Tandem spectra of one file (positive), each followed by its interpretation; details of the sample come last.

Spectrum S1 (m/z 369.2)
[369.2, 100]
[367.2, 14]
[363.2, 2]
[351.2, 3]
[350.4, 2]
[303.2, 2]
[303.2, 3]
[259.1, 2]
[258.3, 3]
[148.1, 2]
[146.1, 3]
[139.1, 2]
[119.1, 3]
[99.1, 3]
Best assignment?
Best ion formula, uncertain: C22H34NaO3+. This scan alone may not settle the call. Observed at 7.6 min.

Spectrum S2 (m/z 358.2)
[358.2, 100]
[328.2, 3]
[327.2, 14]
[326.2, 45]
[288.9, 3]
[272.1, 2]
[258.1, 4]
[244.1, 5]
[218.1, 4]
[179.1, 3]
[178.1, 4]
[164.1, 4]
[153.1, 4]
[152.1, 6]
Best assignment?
Best ion formula, uncertain: C22H32NOS+. This scan alone may not settle the call. Observed at 9.0 min.
Possible structures for C22H31NOS [M+H]+ (probability): C=CCC(CCC=CC=CCCC=Cc1csc(C2CC2C)n1)OC (in silico) 0.05; C=CCC(O)CCC(C)=CC=CCCC=Cc1csc(C2CC2C)n1 0.05; none of these 0.90

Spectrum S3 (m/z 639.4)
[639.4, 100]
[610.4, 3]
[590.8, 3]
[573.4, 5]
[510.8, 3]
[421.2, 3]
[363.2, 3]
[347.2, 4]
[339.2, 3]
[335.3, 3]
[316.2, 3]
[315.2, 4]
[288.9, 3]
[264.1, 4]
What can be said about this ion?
Best ion formula, uncertain: C33H60NaO10+. Another ion of the same compound would help confirm this. Observed at 6.7 min.

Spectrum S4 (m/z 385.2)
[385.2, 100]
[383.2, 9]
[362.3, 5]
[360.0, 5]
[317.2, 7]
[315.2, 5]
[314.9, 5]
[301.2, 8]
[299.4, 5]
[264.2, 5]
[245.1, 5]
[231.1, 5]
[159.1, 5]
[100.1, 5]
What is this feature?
Best ion formula, uncertain: C24H33O4+. This scan alone may not settle the call. Observed at 6.5 min.

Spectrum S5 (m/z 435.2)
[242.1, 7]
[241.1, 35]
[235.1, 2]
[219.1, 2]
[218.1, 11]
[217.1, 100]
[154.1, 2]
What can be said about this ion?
Best ion formula, uncertain: C25H32NaO5+. Observed at 8.8 min.

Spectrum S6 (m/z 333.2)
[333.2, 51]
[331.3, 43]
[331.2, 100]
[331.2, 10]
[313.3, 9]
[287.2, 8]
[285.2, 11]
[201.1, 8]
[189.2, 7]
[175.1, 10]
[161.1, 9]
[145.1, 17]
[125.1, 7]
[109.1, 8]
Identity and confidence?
Best ion formula, uncertain: C21H33O3+. Another ion of the same compound would help confirm this. Observed at 8.1 min.

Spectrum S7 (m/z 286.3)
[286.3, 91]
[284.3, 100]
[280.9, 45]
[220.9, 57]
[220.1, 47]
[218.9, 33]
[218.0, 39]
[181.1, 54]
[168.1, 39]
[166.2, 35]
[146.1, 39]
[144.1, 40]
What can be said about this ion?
Ion formula C18H40NO+; adduct and structure open. This scan alone may not settle the call. Observed at 5.9 min.

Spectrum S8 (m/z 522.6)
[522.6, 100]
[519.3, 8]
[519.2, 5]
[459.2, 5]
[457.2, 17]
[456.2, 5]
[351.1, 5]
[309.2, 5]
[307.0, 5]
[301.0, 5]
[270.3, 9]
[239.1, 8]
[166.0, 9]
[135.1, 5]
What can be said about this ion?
Best ion formula, uncertain: C36H76N+. This scan alone may not settle the call. Observed at 8.8 min.

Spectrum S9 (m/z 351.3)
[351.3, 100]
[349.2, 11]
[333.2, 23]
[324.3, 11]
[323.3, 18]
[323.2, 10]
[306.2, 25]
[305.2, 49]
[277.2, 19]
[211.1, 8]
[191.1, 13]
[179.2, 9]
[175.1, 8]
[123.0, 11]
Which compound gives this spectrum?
Best ion formula, uncertain: C21H35O4+. Observed at 6.8 min.

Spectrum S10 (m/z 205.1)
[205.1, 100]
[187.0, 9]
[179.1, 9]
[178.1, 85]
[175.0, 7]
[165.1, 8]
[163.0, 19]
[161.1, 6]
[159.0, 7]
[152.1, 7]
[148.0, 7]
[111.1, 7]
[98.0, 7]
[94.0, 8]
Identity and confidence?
Best ion formula, uncertain: C10H18N2NaO+. This scan alone may not settle the call. Observed at 3.1 min.

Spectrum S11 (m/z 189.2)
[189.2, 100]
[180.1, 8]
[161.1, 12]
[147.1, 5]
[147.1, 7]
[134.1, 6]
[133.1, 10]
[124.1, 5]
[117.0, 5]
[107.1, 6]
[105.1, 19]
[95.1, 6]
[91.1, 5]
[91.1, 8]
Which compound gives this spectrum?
Best ion formula, uncertain: C14H21+. This scan alone may not settle the call. Observed at 8.2 min.

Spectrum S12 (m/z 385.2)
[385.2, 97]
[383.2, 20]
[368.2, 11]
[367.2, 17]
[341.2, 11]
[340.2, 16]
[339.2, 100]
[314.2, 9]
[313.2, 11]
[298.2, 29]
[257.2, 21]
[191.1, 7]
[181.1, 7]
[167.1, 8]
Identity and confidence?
Best ion formula, uncertain: C22H34NaO4+. Observed at 7.5 min.

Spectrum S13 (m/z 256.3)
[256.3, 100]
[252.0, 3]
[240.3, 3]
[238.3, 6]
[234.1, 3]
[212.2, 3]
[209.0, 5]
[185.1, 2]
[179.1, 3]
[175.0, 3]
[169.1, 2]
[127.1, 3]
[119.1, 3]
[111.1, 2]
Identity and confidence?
Best ion formula, uncertain: C16H34NO+. This scan alone may not settle the call. Observed at 9.3 min.

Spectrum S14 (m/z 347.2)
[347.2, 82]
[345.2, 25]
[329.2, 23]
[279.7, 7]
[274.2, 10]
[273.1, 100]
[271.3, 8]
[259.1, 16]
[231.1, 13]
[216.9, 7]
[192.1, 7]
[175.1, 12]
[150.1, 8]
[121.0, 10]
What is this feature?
Best ion formula, uncertain: C21H31O4+. Observed at 7.3 min.

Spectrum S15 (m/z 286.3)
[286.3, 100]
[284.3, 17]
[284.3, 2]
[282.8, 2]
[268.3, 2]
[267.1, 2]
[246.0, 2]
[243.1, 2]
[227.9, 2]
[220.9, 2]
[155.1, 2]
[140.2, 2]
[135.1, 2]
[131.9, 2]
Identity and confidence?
Best ion formula, uncertain: C18H40NO+. This scan alone may not settle the call. Observed at 7.5 min.

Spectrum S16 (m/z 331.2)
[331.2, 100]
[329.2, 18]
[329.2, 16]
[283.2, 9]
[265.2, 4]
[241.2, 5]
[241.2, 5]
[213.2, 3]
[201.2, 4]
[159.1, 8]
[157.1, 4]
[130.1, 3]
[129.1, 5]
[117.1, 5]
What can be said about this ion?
Best ion formula, uncertain: C21H31O3+. Observed at 7.7 min.

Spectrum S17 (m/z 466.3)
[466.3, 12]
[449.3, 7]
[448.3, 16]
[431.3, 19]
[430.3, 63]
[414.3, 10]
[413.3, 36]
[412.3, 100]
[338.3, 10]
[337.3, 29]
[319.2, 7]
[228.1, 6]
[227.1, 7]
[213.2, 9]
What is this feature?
[M+H]+ of C26H43NO6, probably glycocholic acid, CC(CCC(=O)NCC(=O)O)C1CCC2C3C(O)CC4CC(O)CCC4(C)C3CC(O)C12C. Likely class: Steroids and steroid derivatives. Observed at 3.2 min.
Possible structures for C26H43NO6 [M+H]+ (probability): glycocholic acid, CC(CCC(=O)NCC(=O)O)C1CCC2C3C(O)CC4CC(O)CCC4(C)C3CC(O)C12C 0.79; CC(CCC(=O)NCC(=O)O)C1CCC2C3(O)CCC4CC(O)CCC4(C)C3CC(O)C12C 0.09; none of these 0.12

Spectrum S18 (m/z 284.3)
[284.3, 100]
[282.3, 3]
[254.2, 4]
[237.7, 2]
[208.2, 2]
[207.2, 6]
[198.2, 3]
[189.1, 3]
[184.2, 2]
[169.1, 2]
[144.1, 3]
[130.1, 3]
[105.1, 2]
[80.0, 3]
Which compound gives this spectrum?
Best ion formula, uncertain: C18H38NO+. This scan alone may not settle the call. Observed at 9.2 min.

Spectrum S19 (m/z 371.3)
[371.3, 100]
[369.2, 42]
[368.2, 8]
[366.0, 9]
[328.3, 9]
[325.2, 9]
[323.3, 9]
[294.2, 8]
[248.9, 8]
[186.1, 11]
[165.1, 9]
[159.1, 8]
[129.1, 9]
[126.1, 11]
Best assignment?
Best ion formula, uncertain: C24H35O3+. This scan alone may not settle the call. Observed at 8.1 min.

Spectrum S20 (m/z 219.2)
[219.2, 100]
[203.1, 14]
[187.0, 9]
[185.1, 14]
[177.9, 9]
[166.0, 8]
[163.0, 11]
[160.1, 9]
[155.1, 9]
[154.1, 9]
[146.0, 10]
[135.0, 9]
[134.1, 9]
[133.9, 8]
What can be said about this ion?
Best ion formula, uncertain: C15H23O+. This scan alone may not settle the call. Observed at 4.5 min.

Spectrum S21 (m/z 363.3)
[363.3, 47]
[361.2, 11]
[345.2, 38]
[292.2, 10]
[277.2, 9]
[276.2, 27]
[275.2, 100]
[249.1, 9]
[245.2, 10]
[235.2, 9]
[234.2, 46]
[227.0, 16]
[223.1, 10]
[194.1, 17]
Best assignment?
Likely formula C20H36O4 ([M+Na]+, ion C20H36NaO4+). This scan alone may not settle the call. Observed at 8.1 min.

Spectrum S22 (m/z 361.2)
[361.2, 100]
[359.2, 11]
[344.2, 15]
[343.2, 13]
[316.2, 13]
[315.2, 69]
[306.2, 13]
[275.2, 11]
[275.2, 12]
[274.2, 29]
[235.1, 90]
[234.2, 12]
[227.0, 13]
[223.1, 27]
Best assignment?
Best ion formula, uncertain: C20H34NaO4+. This scan alone may not settle the call. Observed at 7.6 min.

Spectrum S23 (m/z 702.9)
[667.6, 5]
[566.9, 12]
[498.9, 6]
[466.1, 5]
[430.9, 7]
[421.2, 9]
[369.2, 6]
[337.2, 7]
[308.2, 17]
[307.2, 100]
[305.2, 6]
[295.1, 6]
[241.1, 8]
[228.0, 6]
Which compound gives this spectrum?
Reads as salt cluster ion (C10H6O16F6Na9+). This scan alone may not settle the call. Observed at 8.4 min.

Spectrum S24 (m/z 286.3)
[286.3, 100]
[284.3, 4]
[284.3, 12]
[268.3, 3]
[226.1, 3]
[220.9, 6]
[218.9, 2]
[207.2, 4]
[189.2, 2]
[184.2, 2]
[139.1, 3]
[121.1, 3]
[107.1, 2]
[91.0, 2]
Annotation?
Best ion formula, uncertain: C18H40NO+. This scan alone may not settle the call. Observed at 9.0 min.

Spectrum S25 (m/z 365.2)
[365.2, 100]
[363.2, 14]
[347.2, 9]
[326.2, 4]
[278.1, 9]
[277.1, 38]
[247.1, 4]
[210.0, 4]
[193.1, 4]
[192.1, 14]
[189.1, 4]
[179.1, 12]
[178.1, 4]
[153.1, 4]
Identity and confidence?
Best ion formula, uncertain: C21H33O5+. Observed at 5.2 min.

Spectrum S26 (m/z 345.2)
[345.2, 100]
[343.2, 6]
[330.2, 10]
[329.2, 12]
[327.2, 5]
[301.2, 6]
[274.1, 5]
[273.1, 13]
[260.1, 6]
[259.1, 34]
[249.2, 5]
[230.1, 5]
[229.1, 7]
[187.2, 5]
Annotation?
Best ion formula, uncertain: C22H33O3+. This scan alone may not settle the call. Observed at 7.4 min.

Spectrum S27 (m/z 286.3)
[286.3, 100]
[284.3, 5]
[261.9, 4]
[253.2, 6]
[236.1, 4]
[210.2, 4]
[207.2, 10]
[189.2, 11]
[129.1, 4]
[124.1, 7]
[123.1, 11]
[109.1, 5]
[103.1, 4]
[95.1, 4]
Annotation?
Best ion formula, uncertain: C18H40NO+. This scan alone may not settle the call. Observed at 8.5 min.

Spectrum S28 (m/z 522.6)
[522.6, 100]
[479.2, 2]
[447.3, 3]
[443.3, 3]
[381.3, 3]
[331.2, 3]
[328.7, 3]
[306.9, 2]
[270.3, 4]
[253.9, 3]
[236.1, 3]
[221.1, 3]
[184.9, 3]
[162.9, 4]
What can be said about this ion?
Best ion formula, uncertain: C36H76N+. This scan alone may not settle the call. Observed at 9.4 min.

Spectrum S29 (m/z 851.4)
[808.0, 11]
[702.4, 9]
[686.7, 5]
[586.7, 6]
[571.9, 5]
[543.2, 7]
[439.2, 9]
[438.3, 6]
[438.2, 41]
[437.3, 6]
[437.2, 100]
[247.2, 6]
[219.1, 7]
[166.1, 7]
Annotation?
Best ion formula, uncertain: C48H60NaO12+. Observed at 4.2 min.

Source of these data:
Species: Cyanobacteria
MS platform: maXis
Preparation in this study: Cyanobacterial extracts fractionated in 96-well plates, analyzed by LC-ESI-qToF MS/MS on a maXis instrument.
This injection: method: LC-ESI-qToF MS/MS, maXis
Dataset: Cyanobacteria
